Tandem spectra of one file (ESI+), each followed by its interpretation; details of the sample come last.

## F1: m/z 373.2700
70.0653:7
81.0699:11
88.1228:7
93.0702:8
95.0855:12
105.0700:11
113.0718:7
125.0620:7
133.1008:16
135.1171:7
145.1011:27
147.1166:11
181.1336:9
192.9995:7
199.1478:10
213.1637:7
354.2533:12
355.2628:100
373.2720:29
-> Best ion formula, uncertain: C19H37N2O5+. It comes off at 256 s.

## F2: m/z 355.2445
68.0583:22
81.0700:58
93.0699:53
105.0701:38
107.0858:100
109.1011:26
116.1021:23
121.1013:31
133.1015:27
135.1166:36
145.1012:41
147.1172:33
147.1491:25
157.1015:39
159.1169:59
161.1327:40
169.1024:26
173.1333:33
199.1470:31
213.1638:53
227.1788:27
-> Low-mass fragments fit 173.1333 C13H17+, 161.1327 C12H17+, 159.1169 C12H15+, 157.1015 C12H13+, 147.1491 C7H19N2O+, 147.1172 C11H15+, 145.1012 C11H13+, 135.1166 C10H15+, 133.1015 C10H13+, 121.1013 C9H13+, 109.1011 C8H13+, 107.0858 C8H11+, 105.0701 C8H9+, 93.0699 C7H9+, 81.0700 C6H9+. No formula scored well. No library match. It comes off at 253 s.

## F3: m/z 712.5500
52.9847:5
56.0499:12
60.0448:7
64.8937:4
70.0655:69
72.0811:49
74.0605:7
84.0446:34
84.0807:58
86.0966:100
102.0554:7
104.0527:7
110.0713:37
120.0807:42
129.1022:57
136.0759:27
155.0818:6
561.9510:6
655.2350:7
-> Low-mass fragments fit 155.0818 C7H11N2O2+, 136.0759 C8H10NO+, 120.0807 C8H10N+, 110.0713 C5H8N3+, 102.0554 C4H8NO2+, 86.0966 C5H12N+, 84.0807 C5H10N+, 84.0446 C4H6NO+, 74.0605 C3H8NO+, 72.0811 C4H10N+, 70.0655 C4H8N+, 60.0448 C2H6NO+, 56.0499 C3H6N+. Possible markers: 136.0759 (tyrosine immonium), 120.0807 (phenylalanine immonium), 110.0713 (histidine immonium). No formula scored well. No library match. It comes off at 251 s.

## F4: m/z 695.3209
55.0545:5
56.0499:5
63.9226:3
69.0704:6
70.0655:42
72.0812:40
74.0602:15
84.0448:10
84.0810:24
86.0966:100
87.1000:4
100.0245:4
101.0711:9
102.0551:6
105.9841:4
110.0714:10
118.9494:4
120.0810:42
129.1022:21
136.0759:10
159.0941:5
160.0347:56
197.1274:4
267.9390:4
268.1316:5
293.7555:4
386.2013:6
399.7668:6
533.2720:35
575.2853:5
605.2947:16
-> Low-mass fragments fit 136.0759 C8H10NO+, 129.1022 C6H13N2O+, 120.0810 C8H10N+, 110.0714 C5H8N3+, 102.0551 C4H8NO2+, 101.0711 C4H9N2O+, 86.0966 C5H12N+, 84.0810 C5H10N+, 84.0448 C4H6NO+, 74.0602 C3H8NO+, 72.0812 C4H10N+, 70.0655 C4H8N+, 69.0704 C5H9+, 56.0499 C3H6N+. Possible markers: 120.0810 (phenylalanine immonium), 86.0966 (leucine or isoleucine immonium), 84.0810 (lysine or pipecolate immonium). No formula scored well. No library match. It comes off at 204 s.

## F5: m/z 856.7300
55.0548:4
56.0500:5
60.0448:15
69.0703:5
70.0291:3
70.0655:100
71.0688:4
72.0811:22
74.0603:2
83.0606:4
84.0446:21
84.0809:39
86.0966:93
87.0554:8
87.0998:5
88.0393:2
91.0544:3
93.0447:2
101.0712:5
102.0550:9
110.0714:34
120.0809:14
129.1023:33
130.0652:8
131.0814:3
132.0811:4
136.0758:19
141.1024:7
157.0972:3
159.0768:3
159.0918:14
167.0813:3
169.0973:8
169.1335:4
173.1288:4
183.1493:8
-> Low-mass fragments fit 159.0918 C10H11N2+, 141.1024 C7H13N2O+, 136.0758 C8H10NO+, 130.0652 C9H8N+, 129.1023 C6H13N2O+, 120.0809 C8H10N+, 110.0714 C5H8N3+, 102.0550 C4H8NO2+, 87.0554 C3H7N2O+, 86.0966 C5H12N+, 84.0809 C5H10N+, 84.0446 C4H6NO+, 72.0811 C4H10N+, 70.0655 C4H8N+, 69.0703 C5H9+, 60.0448 C2H6NO+. Possible markers: 136.0758 (tyrosine immonium), 110.0714 (histidine immonium), 86.0966 (leucine or isoleucine immonium). No formula scored well. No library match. It comes off at 270 s.

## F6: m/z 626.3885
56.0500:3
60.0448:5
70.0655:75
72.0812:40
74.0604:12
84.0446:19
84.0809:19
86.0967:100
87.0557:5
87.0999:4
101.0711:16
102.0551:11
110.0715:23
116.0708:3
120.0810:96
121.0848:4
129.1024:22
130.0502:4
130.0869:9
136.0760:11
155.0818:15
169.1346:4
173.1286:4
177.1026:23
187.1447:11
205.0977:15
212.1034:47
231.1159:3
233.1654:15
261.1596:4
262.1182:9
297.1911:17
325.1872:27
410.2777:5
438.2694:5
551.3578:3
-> [M+H]+ of C29H51N7O8; a weak lead is CCC(C)C(NC(=O)CNC(=O)C(CC(C)C)NC(=O)C1CCCN1)C(=O)NC(C(=O)NCC(=O)NCC(=O)O)C(C)CC or something close to it. It comes off at 196 s.
Assigned peaks: 410.2777: C20H36N5O4+; 262.1182: C13H16N3O3+; 233.1654: C14H21N2O+; 212.1034: C9H14N3O3+; 205.0977: C11H13N2O2+; 187.1447: C9H19N2O2+; 177.1026: C10H13N2O+; 173.1286: C8H17N2O2+; 155.0818: C7H11N2O2+; 136.0760: C8H10NO+; 130.0869: C6H12NO2+; 129.1024: C6H13N2O+; 120.0810: C8H10N+; 110.0715: C5H8N3+; 102.0551: C4H8NO2+; 101.0711: C4H9N2O+; 87.0557: C3H7N2O+; 86.0967: C5H12N+; 84.0809: C5H10N+; 84.0446: C4H6NO+; 74.0604: C3H8NO+; 72.0812: C4H10N+; 70.0655: C4H8N+; 60.0448: C2H6NO+

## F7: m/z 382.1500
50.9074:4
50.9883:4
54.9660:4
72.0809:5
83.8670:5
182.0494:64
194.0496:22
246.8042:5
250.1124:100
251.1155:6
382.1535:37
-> No formula scored well. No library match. It comes off at 252 s.

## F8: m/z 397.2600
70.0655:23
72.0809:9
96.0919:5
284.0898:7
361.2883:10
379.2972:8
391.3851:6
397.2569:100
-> Low-mass fragments fit 72.0809 C4H10N+, 70.0655 C4H8N+. Possible markers: 70.0655 (proline immonium). No formula scored well. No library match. It comes off at 251 s.

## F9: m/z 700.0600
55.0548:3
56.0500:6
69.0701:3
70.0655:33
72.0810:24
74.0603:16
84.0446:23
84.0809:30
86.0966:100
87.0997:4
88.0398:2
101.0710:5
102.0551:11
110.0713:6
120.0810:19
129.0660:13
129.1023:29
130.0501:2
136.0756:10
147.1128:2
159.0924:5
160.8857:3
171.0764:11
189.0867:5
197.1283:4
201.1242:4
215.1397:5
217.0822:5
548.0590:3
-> Low-mass fragments fit 171.0764 C7H11N2O3+, 129.1023 C6H13N2O+, 129.0660 C5H9N2O2+, 120.0810 C8H10N+, 110.0713 C5H8N3+, 102.0551 C4H8NO2+, 101.0710 C4H9N2O+, 86.0966 C5H12N+, 84.0809 C5H10N+, 84.0446 C4H6NO+, 74.0603 C3H8NO+, 72.0810 C4H10N+, 70.0655 C4H8N+, 56.0500 C3H6N+. Possible markers: 120.0810 (phenylalanine immonium), 86.0966 (leucine or isoleucine immonium), 84.0809 (lysine or pipecolate immonium). No formula scored well. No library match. It comes off at 242 s.

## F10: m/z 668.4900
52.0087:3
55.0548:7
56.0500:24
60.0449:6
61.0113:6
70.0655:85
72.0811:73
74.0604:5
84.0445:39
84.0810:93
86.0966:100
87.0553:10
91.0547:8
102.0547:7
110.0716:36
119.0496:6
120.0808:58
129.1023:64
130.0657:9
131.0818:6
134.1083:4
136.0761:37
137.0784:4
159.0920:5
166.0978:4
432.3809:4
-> Low-mass fragments fit 159.0920 C10H11N2+, 136.0761 C8H10NO+, 131.0818 C5H11N2O2+, 130.0657 C9H8N+, 129.1023 C6H13N2O+, 120.0808 C8H10N+, 102.0547 C4H8NO2+, 91.0547 C7H7+, 87.0553 C3H7N2O+, 86.0966 C5H12N+, 84.0810 C5H10N+, 84.0445 C4H6NO+, 74.0604 C3H8NO+, 72.0811 C4H10N+, 70.0655 C4H8N+, 60.0449 C2H6NO+, 56.0500 C3H6N+, 55.0548 C4H7+. Possible markers: 136.0761 (tyrosine immonium), 120.0808 (phenylalanine immonium), 86.0966 (leucine or isoleucine immonium). No formula scored well. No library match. It comes off at 277 s.

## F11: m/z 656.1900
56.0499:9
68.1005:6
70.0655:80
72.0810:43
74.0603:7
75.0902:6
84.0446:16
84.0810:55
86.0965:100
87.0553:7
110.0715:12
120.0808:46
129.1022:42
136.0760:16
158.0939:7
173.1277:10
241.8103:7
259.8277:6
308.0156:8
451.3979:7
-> Low-mass fragments fit 136.0760 C8H10NO+, 120.0808 C8H10N+, 87.0553 C3H7N2O+, 86.0965 C5H12N+, 84.0810 C5H10N+, 84.0446 C4H6NO+, 74.0603 C3H8NO+, 72.0810 C4H10N+, 70.0655 C4H8N+, 56.0499 C3H6N+. Possible markers: 136.0760 (tyrosine immonium), 120.0808 (phenylalanine immonium), 86.0965 (leucine or isoleucine immonium). No formula scored well. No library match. It comes off at 247 s.

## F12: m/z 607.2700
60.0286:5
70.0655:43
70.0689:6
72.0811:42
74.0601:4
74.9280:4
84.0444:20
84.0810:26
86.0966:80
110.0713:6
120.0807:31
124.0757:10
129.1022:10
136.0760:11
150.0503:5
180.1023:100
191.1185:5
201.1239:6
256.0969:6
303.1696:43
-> Low-mass fragments fit 136.0760 C8H10NO+, 124.0757 C7H10NO+, 120.0807 C8H10N+, 110.0713 C5H8N3+, 86.0966 C5H12N+, 84.0810 C5H10N+, 84.0444 C4H6NO+, 72.0811 C4H10N+, 70.0655 C4H8N+. Possible markers: 120.0807 (phenylalanine immonium), 86.0966 (leucine or isoleucine immonium), 84.0810 (lysine or pipecolate immonium). Formula candidates: C26H43N2O14+ 0.28. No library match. It comes off at 246 s.

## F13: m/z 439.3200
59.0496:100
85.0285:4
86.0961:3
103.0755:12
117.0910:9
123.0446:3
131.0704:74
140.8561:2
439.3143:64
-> Formula candidates: C29H43O3+ 0.85. Assuming C29H43O3+: fragments: 131.0704 C6H11O3+, 117.0910 C6H13O2+, 103.0755 C5H11O2+, 85.0285 C4H5O2+, 59.0496 C3H7O+. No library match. It comes off at 252 s.

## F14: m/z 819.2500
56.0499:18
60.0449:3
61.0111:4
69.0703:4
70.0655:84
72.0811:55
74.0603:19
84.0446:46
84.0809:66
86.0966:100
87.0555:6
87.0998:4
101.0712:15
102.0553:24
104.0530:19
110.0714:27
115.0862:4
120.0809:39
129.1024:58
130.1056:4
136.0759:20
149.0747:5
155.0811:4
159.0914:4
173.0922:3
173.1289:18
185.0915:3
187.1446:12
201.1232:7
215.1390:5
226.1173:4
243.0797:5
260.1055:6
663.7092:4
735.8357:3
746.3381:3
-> Low-mass fragments fit 173.1289 C8H17N2O2+, 136.0759 C8H10NO+, 129.1024 C6H13N2O+, 120.0809 C8H10N+, 110.0714 C5H8N3+, 102.0553 C4H8NO2+, 101.0712 C4H9N2O+, 87.0555 C3H7N2O+, 86.0966 C5H12N+, 84.0809 C5H10N+, 84.0446 C4H6NO+, 74.0603 C3H8NO+, 72.0811 C4H10N+, 70.0655 C4H8N+, 56.0499 C3H6N+. Possible markers: 136.0759 (tyrosine immonium), 120.0809 (phenylalanine immonium), 110.0714 (histidine immonium). No formula scored well. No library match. It comes off at 240 s.

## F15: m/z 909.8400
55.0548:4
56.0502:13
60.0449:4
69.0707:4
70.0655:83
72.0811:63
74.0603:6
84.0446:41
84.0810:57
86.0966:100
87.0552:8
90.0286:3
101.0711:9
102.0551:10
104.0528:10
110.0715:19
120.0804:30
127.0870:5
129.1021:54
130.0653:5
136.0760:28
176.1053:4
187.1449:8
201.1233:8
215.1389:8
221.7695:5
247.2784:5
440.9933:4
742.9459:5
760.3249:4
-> Low-mass fragments fit 136.0760 C8H10NO+, 127.0870 C6H11N2O+, 120.0804 C8H10N+, 102.0551 C4H8NO2+, 101.0711 C4H9N2O+, 87.0552 C3H7N2O+, 86.0966 C5H12N+, 84.0810 C5H10N+, 84.0446 C4H6NO+, 74.0603 C3H8NO+, 72.0811 C4H10N+, 70.0655 C4H8N+, 56.0502 C3H6N+. Possible markers: 136.0760 (tyrosine immonium), 120.0804 (phenylalanine immonium), 86.0966 (leucine or isoleucine immonium). No formula scored well. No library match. It comes off at 250 s.

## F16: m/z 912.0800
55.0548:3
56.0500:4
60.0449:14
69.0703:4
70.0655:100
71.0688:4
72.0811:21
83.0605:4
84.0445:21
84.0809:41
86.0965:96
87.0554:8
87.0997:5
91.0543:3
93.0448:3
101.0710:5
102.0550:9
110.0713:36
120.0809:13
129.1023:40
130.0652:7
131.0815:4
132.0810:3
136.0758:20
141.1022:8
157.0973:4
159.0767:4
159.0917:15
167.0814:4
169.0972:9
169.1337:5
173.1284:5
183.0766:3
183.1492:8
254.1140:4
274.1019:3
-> Low-mass fragments fit 159.0917 C10H11N2+, 136.0758 C8H10NO+, 130.0652 C9H8N+, 129.1023 C6H13N2O+, 120.0809 C8H10N+, 110.0713 C5H8N3+, 102.0550 C4H8NO2+, 87.0554 C3H7N2O+, 86.0965 C5H12N+, 84.0809 C5H10N+, 84.0445 C4H6NO+, 72.0811 C4H10N+, 70.0655 C4H8N+, 60.0449 C2H6NO+. Possible markers: 159.0917 (tryptophan immonium), 136.0758 (tyrosine immonium), 110.0713 (histidine immonium). No formula scored well. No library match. It comes off at 264 s.

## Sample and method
Organism or sample type: Mus musculus
Mass spectrometer: Q Exactive
Study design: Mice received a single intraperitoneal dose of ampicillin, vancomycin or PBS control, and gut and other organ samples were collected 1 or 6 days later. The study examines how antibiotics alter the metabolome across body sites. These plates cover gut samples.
Extract: methanol-water (1:1)
Method: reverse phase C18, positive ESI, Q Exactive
Title: ABX 3D Mouse Plates 1-16
